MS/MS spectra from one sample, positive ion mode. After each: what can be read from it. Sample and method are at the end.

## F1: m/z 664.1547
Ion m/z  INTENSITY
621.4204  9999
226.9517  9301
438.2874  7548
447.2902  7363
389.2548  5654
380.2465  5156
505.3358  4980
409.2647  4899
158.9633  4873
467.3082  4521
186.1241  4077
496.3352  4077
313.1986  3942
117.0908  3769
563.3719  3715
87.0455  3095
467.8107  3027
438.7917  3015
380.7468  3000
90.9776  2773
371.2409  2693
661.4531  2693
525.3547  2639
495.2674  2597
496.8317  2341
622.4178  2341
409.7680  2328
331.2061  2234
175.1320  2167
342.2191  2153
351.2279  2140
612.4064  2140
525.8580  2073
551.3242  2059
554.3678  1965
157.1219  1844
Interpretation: Low-mass fragments fit 157.1219 C9H17O2+, 117.0908 C6H13O2+. Retention 696 s.

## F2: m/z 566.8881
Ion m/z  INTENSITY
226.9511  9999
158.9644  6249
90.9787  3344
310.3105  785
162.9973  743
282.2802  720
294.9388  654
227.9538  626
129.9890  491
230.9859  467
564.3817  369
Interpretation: Reads as inorganic or metal-containing ion. (p = 0.80). Retention 695 s.

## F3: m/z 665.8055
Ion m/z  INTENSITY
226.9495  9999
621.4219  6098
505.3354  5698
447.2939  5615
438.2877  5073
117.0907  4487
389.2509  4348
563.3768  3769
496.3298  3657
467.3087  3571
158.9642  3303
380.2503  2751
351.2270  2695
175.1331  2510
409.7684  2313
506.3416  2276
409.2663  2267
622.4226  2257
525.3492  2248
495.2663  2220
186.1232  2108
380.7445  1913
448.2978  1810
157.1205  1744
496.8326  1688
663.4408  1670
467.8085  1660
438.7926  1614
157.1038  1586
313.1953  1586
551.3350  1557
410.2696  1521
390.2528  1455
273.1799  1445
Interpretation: Reads as inorganic or metal-containing ion. This scan alone may not settle the call. (p = 0.69). Retention 698 s.

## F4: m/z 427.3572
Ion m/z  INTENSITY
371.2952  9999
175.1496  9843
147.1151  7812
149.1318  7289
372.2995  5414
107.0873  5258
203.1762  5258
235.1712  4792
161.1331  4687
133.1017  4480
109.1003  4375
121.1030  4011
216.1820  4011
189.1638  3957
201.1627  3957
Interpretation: Ion formula probably C29H47O2+. Retention 433 s.

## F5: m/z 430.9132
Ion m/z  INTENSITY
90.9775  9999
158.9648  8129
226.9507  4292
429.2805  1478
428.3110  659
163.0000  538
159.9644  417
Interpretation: Reads as salt cluster ion (C6H6O12Na7+). (p = 0.84). Retention 689 s.

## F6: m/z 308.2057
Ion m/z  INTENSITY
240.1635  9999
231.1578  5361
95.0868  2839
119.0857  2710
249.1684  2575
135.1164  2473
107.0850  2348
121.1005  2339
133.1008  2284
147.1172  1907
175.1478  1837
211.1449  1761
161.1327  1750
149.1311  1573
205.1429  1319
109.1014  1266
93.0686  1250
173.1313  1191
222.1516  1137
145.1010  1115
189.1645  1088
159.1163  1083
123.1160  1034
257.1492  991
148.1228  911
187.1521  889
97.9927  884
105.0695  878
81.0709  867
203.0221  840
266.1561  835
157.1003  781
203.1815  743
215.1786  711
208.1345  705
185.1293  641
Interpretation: Low-mass fragments fit 161.1327 C12H17+, 159.1163 C12H15+, 147.1172 C11H15+, 145.1010 C11H13+, 135.1164 C10H15+, 133.1008 C10H13+, 119.0857 C9H11+, 109.1014 C8H13+, 107.0850 C8H11+, 105.0695 C8H9+. Retention 453 s.

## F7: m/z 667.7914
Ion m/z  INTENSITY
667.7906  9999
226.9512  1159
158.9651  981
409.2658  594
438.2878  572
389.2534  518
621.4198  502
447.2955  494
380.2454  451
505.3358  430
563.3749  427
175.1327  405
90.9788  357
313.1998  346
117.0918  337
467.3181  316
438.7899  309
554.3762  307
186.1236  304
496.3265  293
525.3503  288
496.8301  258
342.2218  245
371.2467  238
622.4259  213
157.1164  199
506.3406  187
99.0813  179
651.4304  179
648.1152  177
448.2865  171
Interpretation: Reads as inorganic or metal-containing ion. This scan alone may not settle the call. (p = 0.78). Retention 691 s.

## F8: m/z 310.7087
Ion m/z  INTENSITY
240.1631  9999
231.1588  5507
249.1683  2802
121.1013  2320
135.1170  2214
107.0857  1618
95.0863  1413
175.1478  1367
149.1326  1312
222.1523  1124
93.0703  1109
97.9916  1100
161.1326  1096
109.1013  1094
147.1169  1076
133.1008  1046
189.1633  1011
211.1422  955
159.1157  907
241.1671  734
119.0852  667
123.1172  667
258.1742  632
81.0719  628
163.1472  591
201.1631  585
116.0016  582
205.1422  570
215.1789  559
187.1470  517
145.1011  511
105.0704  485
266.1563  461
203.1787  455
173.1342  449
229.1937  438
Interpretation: Low-mass fragments fit 109.1013 C8H13+, 107.0857 C8H11+, 93.0703 C7H9+. Retention 452 s.

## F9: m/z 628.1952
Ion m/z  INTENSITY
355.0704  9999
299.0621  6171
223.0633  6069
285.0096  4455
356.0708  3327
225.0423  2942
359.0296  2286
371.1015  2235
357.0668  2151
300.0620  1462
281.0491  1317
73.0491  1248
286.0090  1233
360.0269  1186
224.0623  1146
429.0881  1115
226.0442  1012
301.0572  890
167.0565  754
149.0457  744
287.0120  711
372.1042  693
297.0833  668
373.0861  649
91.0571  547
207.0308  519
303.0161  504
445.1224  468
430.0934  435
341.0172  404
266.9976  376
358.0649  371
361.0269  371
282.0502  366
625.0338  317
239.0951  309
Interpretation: Low-mass fragments fit 167.0565 C6H7N4O2+, 149.0457 C6H5N4O+. Retention 555 s.

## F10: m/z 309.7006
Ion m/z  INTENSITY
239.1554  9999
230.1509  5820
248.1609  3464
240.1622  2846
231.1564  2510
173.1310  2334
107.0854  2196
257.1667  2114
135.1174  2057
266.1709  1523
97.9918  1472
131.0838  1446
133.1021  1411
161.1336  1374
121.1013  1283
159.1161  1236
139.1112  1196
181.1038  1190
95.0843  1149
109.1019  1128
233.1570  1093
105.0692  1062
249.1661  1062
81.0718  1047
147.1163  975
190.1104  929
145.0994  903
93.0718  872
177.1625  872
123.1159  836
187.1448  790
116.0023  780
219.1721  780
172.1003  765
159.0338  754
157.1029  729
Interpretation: Low-mass fragments fit 107.0854 C8H11+. Retention 462 s.

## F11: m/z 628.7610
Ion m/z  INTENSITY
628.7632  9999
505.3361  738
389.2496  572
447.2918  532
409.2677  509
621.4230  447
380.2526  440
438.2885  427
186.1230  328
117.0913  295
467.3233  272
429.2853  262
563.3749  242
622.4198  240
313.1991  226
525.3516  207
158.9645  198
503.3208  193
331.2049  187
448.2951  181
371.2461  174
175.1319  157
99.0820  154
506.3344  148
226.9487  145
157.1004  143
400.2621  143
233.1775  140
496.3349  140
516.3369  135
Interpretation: Reads as inorganic or metal-containing ion. This scan alone may not settle the call. (p = 0.78). Retention 658 s.

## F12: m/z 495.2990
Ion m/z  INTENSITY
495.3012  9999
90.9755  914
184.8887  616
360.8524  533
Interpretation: The ion is C29H45NaO3P+. Another ion of the same compound would help confirm this. Retention 570 s.

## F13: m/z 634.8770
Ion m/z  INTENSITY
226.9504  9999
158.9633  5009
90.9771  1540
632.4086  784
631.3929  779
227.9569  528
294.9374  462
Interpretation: Reads as inorganic or metal-containing ion. (p = 0.80). Retention 682 s.

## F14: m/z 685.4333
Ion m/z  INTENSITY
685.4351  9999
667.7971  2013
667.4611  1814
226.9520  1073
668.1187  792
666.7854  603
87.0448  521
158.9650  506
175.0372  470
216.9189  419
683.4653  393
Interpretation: Ion formula probably C42H63NaO4P+. Another ion of the same compound would help confirm this. Retention 697 s.

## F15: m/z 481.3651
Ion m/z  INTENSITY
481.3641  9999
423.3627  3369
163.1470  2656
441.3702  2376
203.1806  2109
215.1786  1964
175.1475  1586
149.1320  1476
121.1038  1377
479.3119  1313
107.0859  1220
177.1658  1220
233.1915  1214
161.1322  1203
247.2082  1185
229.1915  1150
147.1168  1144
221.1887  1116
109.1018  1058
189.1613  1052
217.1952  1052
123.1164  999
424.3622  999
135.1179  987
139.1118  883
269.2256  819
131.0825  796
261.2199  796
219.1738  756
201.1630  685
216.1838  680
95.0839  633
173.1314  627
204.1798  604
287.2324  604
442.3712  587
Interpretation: Ion formula probably C30H50NaO3+. (p = 0.66). Retention 454 s.
Peak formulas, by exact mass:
  m/z 107.0859 C8H11+
  m/z 109.1018 C8H13+
  m/z 123.1164 C9H15+
  m/z 139.1118 C9H15O+
  m/z 147.1168 C11H15+
  m/z 149.1320 C11H17+
  m/z 161.1322 C12H17+
  m/z 173.1314 C13H17+
  m/z 175.1475 C13H19+
  m/z 201.1630 C15H21+
  m/z 215.1786 C16H23+
  m/z 217.1952 C16H25+
  m/z 219.1738 C15H23O+
  m/z 269.2256 C20H29+
  m/z 423.3627 C30H47O+ loss of H3NaO2
  m/z 481.3641 precursor

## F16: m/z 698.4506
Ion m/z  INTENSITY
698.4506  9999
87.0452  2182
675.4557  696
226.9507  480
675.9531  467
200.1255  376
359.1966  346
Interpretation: Reads as siloxane background ion. This scan alone may not settle the call. (p = 0.93). Retention 580 s.

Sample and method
Organism: Mus musculus
MS platform: maXis
Study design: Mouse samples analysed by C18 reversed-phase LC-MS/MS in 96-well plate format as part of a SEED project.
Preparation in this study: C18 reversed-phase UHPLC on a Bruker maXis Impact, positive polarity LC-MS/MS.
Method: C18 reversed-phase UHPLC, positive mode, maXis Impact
Data set: SEED - select analysis files
